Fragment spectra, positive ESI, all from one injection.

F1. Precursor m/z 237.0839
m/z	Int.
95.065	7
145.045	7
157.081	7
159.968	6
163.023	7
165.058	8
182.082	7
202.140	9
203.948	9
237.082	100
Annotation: Tentative composition C9H14N2NaO4+. This ion alone may not settle the call. Retention 39 s.

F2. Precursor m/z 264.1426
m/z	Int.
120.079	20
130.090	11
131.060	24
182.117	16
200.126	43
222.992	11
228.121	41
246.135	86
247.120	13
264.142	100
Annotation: Tentative composition C11H22NO6+. Retention 54 s.
Annotated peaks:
  m/z 264.142 C11H22NO6+ (precursor)
  m/z 246.135 C11H20NO5+
  m/z 228.121 C11H18NO4+
  m/z 200.126 C10H18NO3+
  m/z 182.117 C10H16NO2+
  m/z 120.079 C8H10N+

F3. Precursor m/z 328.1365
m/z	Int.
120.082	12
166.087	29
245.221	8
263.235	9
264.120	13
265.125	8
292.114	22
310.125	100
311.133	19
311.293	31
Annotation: Ion C15H22NO7+, likely [M+H]+ of C15H21NO7; structure open. A better scan would help confirm this. Retention 76 s.
Annotated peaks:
  m/z 310.125 C15H20NO6+
  m/z 166.087 C9H12NO2+
  m/z 120.082 C8H10N+

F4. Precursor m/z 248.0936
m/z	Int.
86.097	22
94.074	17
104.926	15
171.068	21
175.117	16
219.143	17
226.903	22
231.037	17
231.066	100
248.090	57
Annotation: Mass differences fit NH3 to 231.066. Small ions: 86.097 C5H12N+. Commonly read as 86.097 (leucine or isoleucine immonium), though other structures fit. Retention 104 s.

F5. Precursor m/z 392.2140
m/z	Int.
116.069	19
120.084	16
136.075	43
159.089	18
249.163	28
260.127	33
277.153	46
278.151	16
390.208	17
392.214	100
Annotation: Tentative composition C20H30N3O5+. A better scan would help confirm this. Retention 122 s.
Possible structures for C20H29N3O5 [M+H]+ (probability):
  9% Leu-Tyr-Pro, CC(C)CC(N)C(=O)NC(Cc1ccc(O)cc1)C(=O)N1CCCC1C(=O)O
  5% Ile-Tyr-Pro, CCC(C)C(N)C(=O)NC(Cc1ccc(O)cc1)C(=O)N1CCCC1C(=O)O
  5% Tyr-Leu-Pro, CC(C)CC(NC(=O)C(N)Cc1ccc(O)cc1)C(=O)N1CCCC1C(=O)O
  3% Tyr-Ile-Pro, CCC(C)C(NC(=O)C(N)Cc1ccc(O)cc1)C(=O)N1CCCC1C(=O)O
  78% other
Annotated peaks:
  m/z 392.214 C20H30N3O5+ (precursor)
  m/z 277.153 C15H21N2O3+
  m/z 249.163 C19H21+
  m/z 136.075 C8H10NO+
  m/z 116.069 C5H10NO2+

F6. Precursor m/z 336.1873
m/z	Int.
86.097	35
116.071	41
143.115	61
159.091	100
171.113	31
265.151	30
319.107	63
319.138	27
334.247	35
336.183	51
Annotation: Small ions: 116.071 C5H10NO2+, 86.097 C5H12N+. Commonly read as 86.097 (leucine or isoleucine immonium), though other structures fit. Retention 144 s.

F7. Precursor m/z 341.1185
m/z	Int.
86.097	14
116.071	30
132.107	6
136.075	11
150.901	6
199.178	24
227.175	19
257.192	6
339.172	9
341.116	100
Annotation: Small ions: 116.071 C5H10NO2+, 86.097 C5H12N+. Commonly read as 86.097 (leucine or isoleucine immonium), though other structures fit. Retention 146 s.

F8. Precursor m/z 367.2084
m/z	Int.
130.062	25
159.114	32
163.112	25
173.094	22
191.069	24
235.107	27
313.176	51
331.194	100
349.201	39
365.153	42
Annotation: Tentative composition C20H31O6+. A better scan would help confirm this. Retention 156 s.

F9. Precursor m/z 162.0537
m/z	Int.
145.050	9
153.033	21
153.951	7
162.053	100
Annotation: Ion formula C9H8NO2+; adduct and structure open. Possibly formed in the source. Retention 180 s.

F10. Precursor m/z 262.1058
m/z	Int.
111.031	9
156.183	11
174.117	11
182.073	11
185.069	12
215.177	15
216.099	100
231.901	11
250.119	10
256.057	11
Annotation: Tentative composition C14H16NO4+. A better scan would help confirm this. Retention 206 s.

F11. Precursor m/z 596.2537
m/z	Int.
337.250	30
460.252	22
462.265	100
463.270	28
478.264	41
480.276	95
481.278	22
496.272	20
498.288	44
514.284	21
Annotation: [M+H]+ of C26H45NO10S2; a weak lead is 3-Sulfocholyltaurine, CC(CCC(=O)NCCS(=O)(=O)O)C1CCC2C3C(O)CC4CC(OS(=O)(=O)O)CCC4(C)C3CC(O)C12C or something close to it. Class: Steroids and steroid derivatives. Retention 220 s.
Possible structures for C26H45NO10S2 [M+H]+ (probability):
  32% 3-Sulfocholyltaurine, CC(CCC(=O)NCCS(=O)(=O)O)C1CCC2C3C(O)CC4CC(OS(=O)(=O)O)CCC4(C)C3CC(O)C12C
  7% CC(CCC(=O)NCCS(=O)(=O)O)C1CCC2C3C(OS(=O)(=O)O)CC4CC(O)CCC4(C)C3CC(O)C12C
  3% CC(CCC(=O)NCCS(=O)(=O)O)C1CCC2C3C(OS(=O)(=O)O)C(O)C4CC(O)CCC4(C)C3CCC12C
  58% other
Annotated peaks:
  m/z 514.284 C26H44NO7S+
  m/z 498.288 C26H44NO6S+
  m/z 337.250 C24H33O+

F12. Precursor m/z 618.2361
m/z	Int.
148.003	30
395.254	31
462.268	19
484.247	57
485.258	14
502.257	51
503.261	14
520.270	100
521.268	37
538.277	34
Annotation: Tentative composition C26H45NNaO10S2+. Retention 223 s.
Possible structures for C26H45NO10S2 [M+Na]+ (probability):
  20% 3-Sulfocholyltaurine, CC(CCC(=O)NCCS(=O)(=O)O)C1CCC2C3C(O)CC4CC(OS(=O)(=O)O)CCC4(C)C3CC(O)C12C
  80% other
Annotated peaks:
  m/z 538.277 C26H45NNaO7S+
  m/z 521.268 C26H42NaO9+
  m/z 520.270 C26H43NNaO6S+

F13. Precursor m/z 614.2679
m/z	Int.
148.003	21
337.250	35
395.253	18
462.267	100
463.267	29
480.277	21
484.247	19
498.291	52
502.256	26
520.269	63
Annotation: Candidate ion formulas, none certain: C35H40N3O5S+ (score 0.11, explains 96%). Retention 223 s.

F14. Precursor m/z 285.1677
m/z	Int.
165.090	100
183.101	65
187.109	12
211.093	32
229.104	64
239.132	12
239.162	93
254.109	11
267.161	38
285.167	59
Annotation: Tentative composition C15H25O5+. A better scan would help confirm this. Retention 234 s.
Annotated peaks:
  m/z 285.167 C15H25O5+ (precursor)
  m/z 267.161 C15H23O4+
  m/z 239.162 C14H23O3+
  m/z 183.101 C10H15O3+
  m/z 165.090 C10H13O2+

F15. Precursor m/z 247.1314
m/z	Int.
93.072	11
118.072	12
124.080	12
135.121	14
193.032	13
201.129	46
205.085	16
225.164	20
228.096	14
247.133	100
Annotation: Tentative composition C15H19O3+. Possibly formed in the source. Retention 239 s.

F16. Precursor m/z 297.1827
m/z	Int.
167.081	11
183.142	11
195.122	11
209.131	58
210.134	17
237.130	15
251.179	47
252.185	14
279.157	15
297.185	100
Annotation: Tentative composition C20H25O2+. A better scan would help confirm this. Retention 256 s.

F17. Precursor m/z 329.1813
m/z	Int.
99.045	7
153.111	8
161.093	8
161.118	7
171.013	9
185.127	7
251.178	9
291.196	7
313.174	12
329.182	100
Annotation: Tentative composition C17H26N2NaO3+. This ion alone may not settle the call. Retention 259 s.

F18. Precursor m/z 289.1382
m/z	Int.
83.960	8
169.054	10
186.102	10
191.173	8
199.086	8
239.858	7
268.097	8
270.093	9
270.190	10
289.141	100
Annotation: Ion formula C15H22NaO4+; adduct and structure open. This ion alone may not settle the call. Retention 265 s.

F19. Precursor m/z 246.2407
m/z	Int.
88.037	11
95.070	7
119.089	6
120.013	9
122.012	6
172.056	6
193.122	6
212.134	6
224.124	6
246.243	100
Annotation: Tentative composition C14H32NO2+. A better scan would help confirm this. Retention 276 s.

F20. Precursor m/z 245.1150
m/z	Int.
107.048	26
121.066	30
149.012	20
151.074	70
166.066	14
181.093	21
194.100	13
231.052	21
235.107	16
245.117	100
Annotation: Tentative composition C15H17O3+. A better scan would help confirm this. Retention 280 s.

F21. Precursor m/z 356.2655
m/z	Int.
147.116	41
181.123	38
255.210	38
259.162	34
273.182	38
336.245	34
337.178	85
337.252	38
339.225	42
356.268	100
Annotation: Tentative composition C24H35O2+. What was isolated is the M+1 isotope of that ion. Retention 306 s.

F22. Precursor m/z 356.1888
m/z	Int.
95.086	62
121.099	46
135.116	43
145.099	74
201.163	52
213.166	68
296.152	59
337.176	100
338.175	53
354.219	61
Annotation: Small ions: 95.086 C7H11+. Retention 308 s.

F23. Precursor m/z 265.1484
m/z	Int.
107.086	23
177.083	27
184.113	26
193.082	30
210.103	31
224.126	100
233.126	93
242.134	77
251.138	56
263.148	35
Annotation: Small ions: 107.086 C8H11+. Retention 336 s.

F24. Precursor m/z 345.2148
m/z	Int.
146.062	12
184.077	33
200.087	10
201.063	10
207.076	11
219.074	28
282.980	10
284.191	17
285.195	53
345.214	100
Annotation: Mass differences fit C2H4O2 to 285.195. Retention 346 s.

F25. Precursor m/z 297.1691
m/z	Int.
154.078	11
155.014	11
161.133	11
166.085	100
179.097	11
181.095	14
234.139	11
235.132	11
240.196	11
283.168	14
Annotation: Small ions: 161.133 C12H17+. Retention 348 s.

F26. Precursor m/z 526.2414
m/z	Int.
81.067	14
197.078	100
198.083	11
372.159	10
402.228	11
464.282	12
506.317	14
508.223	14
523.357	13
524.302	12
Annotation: Unknown. Retention 360 s.

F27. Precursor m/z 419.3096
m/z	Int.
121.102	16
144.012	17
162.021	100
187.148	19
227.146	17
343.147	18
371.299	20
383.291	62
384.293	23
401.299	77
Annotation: Mass differences fit H2O to 401.299, 2 H2O to 383.291. Small ions: 121.102 C9H13+. Retention 396 s.

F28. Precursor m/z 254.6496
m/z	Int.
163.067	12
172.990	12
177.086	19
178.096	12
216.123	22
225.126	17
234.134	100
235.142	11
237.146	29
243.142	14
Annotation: No annotation. Retention 402 s.

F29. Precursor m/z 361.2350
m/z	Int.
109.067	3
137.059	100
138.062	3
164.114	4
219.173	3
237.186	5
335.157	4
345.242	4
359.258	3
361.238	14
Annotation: Ion C22H33O4+, likely [M+H]+ of C22H32O4; structure open. A better scan would help confirm this. Retention 419 s.
Annotated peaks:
  m/z 361.238 C22H33O4+ (precursor)
  m/z 237.186 C15H25O2+
  m/z 137.059 C8H9O2+

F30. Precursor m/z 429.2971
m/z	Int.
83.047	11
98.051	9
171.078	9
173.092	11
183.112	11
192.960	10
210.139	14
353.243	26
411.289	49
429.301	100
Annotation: Tentative composition C27H41O4+. A better scan would help confirm this. Retention 435 s.

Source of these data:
Sample origin: Mus musculus
Instrument: maXis
Preparation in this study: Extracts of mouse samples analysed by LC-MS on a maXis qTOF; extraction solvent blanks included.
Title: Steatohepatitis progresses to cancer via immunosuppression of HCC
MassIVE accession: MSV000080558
